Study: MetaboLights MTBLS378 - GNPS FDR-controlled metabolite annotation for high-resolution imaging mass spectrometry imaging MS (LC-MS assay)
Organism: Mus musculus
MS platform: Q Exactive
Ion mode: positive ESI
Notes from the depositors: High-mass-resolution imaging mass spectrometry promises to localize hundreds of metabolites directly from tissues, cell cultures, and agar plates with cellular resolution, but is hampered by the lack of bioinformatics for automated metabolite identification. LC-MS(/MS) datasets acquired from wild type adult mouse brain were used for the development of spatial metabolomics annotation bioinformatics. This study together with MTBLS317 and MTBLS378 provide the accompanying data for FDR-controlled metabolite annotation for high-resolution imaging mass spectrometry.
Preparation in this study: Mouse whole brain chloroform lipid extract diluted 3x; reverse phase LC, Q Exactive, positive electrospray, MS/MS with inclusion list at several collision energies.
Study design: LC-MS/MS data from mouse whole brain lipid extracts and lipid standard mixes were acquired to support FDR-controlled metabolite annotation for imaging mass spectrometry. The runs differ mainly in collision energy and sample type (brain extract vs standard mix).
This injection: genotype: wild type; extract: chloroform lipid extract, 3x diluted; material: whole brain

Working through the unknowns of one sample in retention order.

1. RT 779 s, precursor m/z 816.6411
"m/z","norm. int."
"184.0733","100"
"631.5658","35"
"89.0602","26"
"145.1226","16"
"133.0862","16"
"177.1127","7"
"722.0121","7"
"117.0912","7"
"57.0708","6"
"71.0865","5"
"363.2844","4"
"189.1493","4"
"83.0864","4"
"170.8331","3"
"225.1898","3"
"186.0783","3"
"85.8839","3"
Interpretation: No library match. Formula: undetermined. Small ions: 145.1226 C8H17O2+, 133.0862 C6H13O3+, 117.0912 C6H13O2+. Possible markers: 133.0862 (polyethylene glycol unit).

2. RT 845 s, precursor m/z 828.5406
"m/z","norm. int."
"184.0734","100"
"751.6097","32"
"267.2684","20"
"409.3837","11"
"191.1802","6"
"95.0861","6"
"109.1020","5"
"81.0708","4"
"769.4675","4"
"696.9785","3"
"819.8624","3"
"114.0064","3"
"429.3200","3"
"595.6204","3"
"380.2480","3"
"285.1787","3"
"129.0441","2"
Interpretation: A weak lead: PC 36:5;O3, C44H78NO11P, [M+H]+. A better scan would help confirm this.
Peak assignments: 81.0708: C6H9+ | 95.0861: C7H11+ | 109.1020: C8H13+ | 191.1802: C14H23+ | 267.2684: C18H35O+ | 409.3837: C30H49+

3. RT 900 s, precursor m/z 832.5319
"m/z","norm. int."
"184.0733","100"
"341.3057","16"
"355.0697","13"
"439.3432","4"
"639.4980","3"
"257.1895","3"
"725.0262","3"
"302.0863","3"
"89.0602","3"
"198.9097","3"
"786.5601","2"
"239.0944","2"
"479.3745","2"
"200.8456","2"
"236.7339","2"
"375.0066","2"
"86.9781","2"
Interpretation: Tentative composition C43H79NO12P+.
Peak assignments: 341.3057: C21H41O3+

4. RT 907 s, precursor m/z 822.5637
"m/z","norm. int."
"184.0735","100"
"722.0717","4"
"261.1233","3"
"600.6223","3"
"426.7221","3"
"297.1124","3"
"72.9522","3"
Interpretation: C46H81NO9P+; most likely C46H80NO9P as [M+H]+. No structure assigned. Likely class: Glycerophospholipids.

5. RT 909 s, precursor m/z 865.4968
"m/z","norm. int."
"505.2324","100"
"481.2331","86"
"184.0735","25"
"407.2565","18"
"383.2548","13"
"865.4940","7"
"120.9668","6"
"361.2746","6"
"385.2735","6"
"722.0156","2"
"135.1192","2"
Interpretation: Tentative composition C48H75NaO10P+.
Peak assignments: 385.2735: C25H37O3+ | 505.2324: C25H39NaO7P+ | 865.4940: C48H75NaO10P+ (precursor)

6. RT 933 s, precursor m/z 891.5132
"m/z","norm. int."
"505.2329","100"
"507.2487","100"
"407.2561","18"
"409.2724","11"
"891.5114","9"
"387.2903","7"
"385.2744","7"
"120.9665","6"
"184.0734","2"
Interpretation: Tentative composition C50H77NaO10P+.
Peak assignments: 385.2744: C25H37O3+ | 409.2724: C27H37O3+ | 891.5114: C50H77NaO10P+ (precursor)

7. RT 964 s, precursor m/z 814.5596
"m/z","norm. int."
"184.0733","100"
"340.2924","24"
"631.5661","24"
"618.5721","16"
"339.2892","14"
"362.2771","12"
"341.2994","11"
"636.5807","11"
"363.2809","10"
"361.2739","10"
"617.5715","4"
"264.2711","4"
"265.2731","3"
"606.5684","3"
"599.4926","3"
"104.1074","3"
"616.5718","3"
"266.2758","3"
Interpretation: Tentative composition C44H81NO10P+.
Peak assignments: 339.2892: C21H39O3+ | 361.2739: C23H37O3+ | 631.5661: C41H75O4+

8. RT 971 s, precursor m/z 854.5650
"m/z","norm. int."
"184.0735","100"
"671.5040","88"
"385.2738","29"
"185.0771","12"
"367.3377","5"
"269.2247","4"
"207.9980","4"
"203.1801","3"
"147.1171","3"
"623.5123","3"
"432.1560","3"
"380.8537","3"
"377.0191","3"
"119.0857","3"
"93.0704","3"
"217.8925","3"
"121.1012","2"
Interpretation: Tentative composition C48H82NNaO8P+. This spectrum alone may not be enough to confirm it.
Peak assignments: 207.9980: C3H8NNaO6P+ | 385.2738: C25H37O3+ | 671.5040: C45H67O4+

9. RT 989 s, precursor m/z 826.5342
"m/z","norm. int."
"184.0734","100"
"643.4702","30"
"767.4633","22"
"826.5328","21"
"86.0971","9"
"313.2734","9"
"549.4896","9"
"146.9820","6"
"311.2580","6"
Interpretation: Tentative composition C46H78NNaO8P+. Likely class: Glycerophospholipids. A better scan would help confirm this.
Peak assignments: 86.0971: C5H12N+ | 146.9820: C2H5NaO4P+ | 311.2580: C19H35O3+ | 313.2734: C19H37O3+ | 767.4633: C43H69NaO8P+ (C3H9N lost) | 826.5328: C46H78NNaO8P+ (precursor)

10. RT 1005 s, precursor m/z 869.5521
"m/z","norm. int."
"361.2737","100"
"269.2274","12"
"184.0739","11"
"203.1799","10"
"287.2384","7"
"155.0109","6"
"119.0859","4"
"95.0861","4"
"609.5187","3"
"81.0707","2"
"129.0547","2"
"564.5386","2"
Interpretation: A weak lead: PI O-38:6, C47H81O12P, [M+H]+.
Peak assignments: 95.0861: C7H11+ | 119.0859: C9H11+ | 155.0109: C3H8O5P+ | 203.1799: C15H23+ | 361.2737: C23H37O3+

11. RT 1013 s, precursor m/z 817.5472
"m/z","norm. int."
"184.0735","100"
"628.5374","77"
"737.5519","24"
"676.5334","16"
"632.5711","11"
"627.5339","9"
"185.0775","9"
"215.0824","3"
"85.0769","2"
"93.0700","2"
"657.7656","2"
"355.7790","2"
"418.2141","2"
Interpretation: Tentative composition C46H78N2O8P+. This ion alone may not settle the call.
Peak assignments: 627.5339: C41H71O4+

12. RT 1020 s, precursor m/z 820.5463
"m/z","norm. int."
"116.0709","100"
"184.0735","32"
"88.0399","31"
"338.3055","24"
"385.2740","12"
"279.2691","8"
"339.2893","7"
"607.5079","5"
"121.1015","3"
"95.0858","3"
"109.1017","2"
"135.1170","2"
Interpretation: A weak lead: PS O-40:7, C46H78NO9P, [M+H]+.
Peak assignments: 88.0399: C3H6NO2+ | 116.0709: C5H10NO2+ | 338.3055: C21H40NO2+ | 339.2893: C21H39O3+ | 385.2740: C25H37O3+ | 607.5079: C41H67O3+

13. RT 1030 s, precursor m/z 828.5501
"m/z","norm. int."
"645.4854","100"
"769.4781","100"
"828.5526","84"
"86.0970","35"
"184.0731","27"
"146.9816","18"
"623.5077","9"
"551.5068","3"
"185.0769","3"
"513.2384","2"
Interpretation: C46H80NNaO8P+; most likely C46H80NO8P as [M+Na]+. No structure assigned. Likely class: Glycerophospholipids.
Peak assignments: 86.0970: C5H12N+ | 146.9816: C2H5NaO4P+ | 769.4781: C43H71NaO8P+ (C3H9N lost) | 828.5526: C46H80NNaO8P+ (precursor)

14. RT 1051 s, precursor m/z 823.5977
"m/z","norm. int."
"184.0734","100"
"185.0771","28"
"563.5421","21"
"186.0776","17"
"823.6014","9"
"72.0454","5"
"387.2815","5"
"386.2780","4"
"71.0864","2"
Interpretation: Probably PC 38:6, C46H80NO8P, as [M+NH4]+.

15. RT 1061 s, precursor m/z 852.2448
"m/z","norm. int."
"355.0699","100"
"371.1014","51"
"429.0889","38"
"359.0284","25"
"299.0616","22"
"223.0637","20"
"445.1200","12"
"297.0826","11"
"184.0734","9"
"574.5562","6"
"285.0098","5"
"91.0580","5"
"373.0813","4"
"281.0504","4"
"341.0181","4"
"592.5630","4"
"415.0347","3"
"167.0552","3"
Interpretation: Likely siloxane background ion.

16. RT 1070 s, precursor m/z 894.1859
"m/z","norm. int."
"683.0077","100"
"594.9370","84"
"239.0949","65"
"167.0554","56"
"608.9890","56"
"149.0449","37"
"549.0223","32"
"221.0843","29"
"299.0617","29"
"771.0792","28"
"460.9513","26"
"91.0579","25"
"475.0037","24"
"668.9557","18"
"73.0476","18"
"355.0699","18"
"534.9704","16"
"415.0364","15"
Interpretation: Likely siloxane background ion.

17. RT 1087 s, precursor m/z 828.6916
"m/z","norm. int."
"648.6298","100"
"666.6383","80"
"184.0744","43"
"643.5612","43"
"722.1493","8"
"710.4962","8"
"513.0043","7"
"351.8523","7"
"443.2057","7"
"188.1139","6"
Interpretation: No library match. Formula: undetermined. Precursor loses C6H10O5 to 666.6383, C6H12O6 to 648.6298.

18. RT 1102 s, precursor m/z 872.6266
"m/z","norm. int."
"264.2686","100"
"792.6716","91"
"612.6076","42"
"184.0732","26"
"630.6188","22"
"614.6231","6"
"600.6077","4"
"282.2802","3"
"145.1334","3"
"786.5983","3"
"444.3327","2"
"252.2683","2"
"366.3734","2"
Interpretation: Tentative composition C48H90NO10S+.
Peak assignments: 264.2686: C18H34N+ | 612.6076: C42H78NO+ | 614.6231: C42H80NO+ | 630.6188: C42H80NO2+ | 792.6716: C48H90NO7+ (SO3 lost)

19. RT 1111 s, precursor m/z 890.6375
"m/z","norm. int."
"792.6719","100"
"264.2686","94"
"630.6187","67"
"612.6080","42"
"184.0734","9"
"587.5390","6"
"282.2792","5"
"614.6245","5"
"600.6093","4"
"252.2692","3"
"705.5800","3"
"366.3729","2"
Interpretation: Probably SHexCer 42:2;O2, C48H91NO11S, as [M+H]+.
Peak assignments: 264.2686: C18H34N+ | 282.2792: C18H36NO+ | 587.5390: C39H71O3+ | 612.6080: C42H78NO+ | 614.6245: C42H80NO+ | 630.6187: C42H80NO2+ | 792.6719: C48H90NO7+ (H2O4S lost)

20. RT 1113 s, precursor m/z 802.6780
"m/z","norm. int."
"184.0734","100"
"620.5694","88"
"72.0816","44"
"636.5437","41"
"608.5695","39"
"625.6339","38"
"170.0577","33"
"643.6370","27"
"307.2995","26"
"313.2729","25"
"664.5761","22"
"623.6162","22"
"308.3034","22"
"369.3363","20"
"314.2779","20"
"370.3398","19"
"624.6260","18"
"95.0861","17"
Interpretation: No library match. Formula: undetermined.

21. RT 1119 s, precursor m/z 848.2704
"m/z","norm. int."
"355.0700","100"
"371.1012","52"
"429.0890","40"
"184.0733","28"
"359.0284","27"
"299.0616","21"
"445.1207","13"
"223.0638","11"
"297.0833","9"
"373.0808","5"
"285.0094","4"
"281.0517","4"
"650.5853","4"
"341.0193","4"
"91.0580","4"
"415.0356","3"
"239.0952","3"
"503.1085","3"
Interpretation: Likely siloxane background ion.

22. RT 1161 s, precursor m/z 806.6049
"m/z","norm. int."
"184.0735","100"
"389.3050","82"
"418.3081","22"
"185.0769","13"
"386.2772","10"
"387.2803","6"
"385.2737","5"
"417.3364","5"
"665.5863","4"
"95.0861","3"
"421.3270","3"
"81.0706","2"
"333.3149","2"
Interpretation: Tentative composition C47H85NO7P+.
Peak assignments: 385.2737: C25H37O3+ | 389.3050: C25H41O3+ | 417.3364: C27H45O3+ | 418.3081: C22H45NO4P+ | 665.5863: C45H77O3+

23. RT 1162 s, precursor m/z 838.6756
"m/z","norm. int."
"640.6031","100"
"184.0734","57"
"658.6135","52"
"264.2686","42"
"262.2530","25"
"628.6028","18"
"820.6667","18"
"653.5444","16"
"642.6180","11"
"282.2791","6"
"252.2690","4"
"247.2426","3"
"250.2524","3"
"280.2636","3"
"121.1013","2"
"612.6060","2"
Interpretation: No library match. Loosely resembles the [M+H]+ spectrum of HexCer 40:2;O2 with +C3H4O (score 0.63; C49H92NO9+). Formula: undetermined. Precursor loses H2O to 820.6667, C6H12O6 to 658.6135.

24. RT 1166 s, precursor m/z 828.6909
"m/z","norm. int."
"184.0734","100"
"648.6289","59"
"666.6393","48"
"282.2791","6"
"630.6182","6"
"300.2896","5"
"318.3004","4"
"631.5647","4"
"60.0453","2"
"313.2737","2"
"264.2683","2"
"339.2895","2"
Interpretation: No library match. Formula: undetermined. Precursor loses C6H10O5 to 666.6393, C6H12O6 to 648.6289.

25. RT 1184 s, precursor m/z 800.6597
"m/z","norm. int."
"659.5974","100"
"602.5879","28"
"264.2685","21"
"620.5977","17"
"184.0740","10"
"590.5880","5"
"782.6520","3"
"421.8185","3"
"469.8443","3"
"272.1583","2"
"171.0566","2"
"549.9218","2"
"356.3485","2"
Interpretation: Probably HexCer 40:1;O3, C46H89NO9, as [M+H]+. A better scan would help confirm this.
Peak assignments: 264.2685: C18H34N+ | 590.5880: C39H76NO2+ | 602.5879: C40H76NO2+ | 620.5977: C40H78NO3+ | 659.5974: C43H79O4+
